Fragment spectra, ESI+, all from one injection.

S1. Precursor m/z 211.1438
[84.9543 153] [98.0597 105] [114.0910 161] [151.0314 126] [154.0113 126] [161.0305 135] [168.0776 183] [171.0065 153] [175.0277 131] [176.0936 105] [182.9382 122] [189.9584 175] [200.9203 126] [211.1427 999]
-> Ion formula probably C11H19N2O2+. A better scan would help confirm this. Much of the strong signal is not assigned to this ion. Observed at 203 s.

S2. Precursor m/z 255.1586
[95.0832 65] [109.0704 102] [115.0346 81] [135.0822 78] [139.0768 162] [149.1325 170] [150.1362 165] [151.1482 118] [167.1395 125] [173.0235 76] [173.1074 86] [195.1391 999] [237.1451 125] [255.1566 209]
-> Ion formula probably C14H23O4+. A better scan would help confirm this. Estimated probability 0.81. Observed at 206 s.
Peak assignments: 255.1566 = C14H23O4+ precursor | 195.1391 = C12H19O2+ (loss of C2H4O2) | 151.1482 = C11H19+ | 149.1325 = C11H17+

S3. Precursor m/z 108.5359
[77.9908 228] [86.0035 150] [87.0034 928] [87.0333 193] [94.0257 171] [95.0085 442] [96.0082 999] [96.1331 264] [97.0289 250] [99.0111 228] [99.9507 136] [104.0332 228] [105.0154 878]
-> Unknown. Observed at 207 s.

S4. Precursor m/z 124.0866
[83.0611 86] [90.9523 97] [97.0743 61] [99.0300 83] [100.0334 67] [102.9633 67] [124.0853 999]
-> Ion formula probably C6H10N3+. Observed at 209 s.

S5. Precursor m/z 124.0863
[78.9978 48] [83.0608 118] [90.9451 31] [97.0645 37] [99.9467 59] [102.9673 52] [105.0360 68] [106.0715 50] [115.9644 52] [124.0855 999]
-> Ion formula probably C6H10N3+. A better scan would help confirm this. Observed at 209 s.

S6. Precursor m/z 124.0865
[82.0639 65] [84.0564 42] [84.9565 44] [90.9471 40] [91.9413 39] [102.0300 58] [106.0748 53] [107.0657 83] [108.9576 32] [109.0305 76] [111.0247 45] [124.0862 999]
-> Ion formula probably C6H10N3+. A better scan would help confirm this. Observed at 210 s.

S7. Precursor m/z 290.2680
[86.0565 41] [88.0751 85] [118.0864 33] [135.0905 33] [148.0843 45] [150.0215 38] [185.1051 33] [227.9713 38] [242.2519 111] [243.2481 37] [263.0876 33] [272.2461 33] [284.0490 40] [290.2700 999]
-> Ion formula probably C16H36NO3+. A better scan would help confirm this. Observed at 211 s.

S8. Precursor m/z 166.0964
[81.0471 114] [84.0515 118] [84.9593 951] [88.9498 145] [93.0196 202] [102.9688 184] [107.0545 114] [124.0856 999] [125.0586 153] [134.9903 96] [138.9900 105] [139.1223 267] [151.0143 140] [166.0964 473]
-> Ion formula probably C8H12N3O+. A better scan would help confirm this. Much of the strong signal is not assigned to this ion. Observed at 211 s.

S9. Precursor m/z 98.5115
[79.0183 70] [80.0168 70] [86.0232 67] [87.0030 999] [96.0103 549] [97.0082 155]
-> Unknown. Observed at 211 s.

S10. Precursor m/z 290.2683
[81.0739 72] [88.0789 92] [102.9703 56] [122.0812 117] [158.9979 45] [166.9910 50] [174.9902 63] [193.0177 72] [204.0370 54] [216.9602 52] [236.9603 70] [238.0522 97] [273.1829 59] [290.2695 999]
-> Ion formula probably C16H36NO3+. A better scan would help confirm this. Observed at 212 s.

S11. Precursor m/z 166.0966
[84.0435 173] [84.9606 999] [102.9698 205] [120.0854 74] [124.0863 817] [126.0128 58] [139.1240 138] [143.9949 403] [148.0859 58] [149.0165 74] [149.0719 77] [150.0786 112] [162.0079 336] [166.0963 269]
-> Ion formula probably C8H12N3O+. A better scan would help confirm this. Much of the strong signal is not assigned to this ion. Observed at 212 s.

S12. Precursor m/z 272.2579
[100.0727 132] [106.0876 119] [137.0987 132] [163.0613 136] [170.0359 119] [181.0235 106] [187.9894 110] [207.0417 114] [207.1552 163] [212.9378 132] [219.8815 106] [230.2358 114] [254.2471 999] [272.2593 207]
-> Composition C16H34NO2+; not identified further. Much of the strong signal is not assigned to this ion. Observed at 214 s.

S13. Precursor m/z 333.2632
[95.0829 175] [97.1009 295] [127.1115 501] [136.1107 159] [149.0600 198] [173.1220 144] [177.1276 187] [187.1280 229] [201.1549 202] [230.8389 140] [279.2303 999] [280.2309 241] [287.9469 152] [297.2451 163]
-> Precursor loses 3 H2O to 279.2303. Observed at 218 s.

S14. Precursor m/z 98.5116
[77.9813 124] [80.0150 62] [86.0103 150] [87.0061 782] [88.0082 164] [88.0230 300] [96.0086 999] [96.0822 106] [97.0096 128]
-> Unassigned. Observed at 218 s.

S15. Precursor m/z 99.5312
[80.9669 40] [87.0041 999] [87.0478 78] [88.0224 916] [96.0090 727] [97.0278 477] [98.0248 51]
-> Unknown. Observed at 219 s.

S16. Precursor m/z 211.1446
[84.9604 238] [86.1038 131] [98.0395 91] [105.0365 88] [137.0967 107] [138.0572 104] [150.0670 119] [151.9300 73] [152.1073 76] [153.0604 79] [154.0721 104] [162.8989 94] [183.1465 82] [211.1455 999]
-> Composition C11H19N2O2+; not identified further. A better scan would help confirm this. Observed at 233 s.

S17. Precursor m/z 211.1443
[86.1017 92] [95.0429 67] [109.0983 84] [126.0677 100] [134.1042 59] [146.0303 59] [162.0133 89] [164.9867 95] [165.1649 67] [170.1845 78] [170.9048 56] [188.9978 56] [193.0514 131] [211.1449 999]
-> Composition C11H19N2O2+; not identified further. A better scan would help confirm this. Observed at 234 s.

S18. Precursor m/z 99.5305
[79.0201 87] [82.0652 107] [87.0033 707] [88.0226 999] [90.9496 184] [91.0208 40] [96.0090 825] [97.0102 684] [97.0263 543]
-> No annotation. Observed at 235 s.

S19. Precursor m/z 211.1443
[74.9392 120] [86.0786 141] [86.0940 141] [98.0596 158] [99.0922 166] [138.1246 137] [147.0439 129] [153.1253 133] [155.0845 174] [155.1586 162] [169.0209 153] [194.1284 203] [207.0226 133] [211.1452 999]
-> Ion formula probably C11H19N2O2+. Much of the strong signal is not assigned to this ion. Observed at 236 s.

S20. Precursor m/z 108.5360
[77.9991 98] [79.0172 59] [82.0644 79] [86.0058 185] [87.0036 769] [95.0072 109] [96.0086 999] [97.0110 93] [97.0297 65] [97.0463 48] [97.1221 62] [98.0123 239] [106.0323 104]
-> No annotation. Observed at 237 s.

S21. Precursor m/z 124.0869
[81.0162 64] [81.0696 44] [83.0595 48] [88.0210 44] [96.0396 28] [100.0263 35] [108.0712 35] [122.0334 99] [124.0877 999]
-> Ion formula probably C6H10N3+. A better scan would help confirm this. Observed at 240 s.

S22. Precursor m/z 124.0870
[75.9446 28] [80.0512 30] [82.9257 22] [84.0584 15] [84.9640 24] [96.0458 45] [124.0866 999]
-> Composition C6H10N3+; not identified further. A better scan would help confirm this. Observed at 241 s.

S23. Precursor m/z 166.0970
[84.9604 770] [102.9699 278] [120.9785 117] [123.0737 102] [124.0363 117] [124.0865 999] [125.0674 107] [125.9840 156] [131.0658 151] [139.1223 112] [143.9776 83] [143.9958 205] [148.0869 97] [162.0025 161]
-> Ion formula probably C8H12N3O+. A better scan would help confirm this. Much of the strong signal is not assigned to this ion. Observed at 241 s.

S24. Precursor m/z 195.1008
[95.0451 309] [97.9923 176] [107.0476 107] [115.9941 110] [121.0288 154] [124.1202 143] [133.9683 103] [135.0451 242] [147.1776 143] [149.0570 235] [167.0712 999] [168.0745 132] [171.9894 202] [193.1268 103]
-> Ion formula probably C11H15O3+. Observed at 244 s.

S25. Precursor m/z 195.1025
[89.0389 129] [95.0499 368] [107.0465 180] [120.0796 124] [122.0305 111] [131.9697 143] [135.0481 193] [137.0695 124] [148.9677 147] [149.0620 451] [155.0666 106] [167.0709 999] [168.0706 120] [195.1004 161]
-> Precursor loses C2H4 to 167.0709. Observed at 245 s.

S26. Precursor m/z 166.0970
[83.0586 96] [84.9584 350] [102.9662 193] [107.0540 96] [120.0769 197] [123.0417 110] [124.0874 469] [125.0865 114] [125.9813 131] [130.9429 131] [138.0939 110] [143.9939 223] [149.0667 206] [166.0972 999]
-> Ion formula probably C8H12N3O+. A better scan would help confirm this. Observed at 246 s.

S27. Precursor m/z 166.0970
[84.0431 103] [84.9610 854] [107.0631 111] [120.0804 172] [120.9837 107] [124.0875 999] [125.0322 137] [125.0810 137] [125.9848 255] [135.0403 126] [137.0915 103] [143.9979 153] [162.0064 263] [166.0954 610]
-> Ion formula probably C8H12N3O+. A better scan would help confirm this. Much of the strong signal is not assigned to this ion. Observed at 246 s.

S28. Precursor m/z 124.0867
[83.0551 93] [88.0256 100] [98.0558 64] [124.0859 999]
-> Ion formula probably C6H10N3+. A better scan would help confirm this. Observed at 249 s.

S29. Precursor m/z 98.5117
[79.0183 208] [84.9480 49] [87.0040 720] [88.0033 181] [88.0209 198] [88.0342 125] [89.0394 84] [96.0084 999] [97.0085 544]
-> Unknown. Observed at 253 s.

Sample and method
Acquired on: maXis 4G
Sample: run type: blank
Study: AMG Bloom Attack
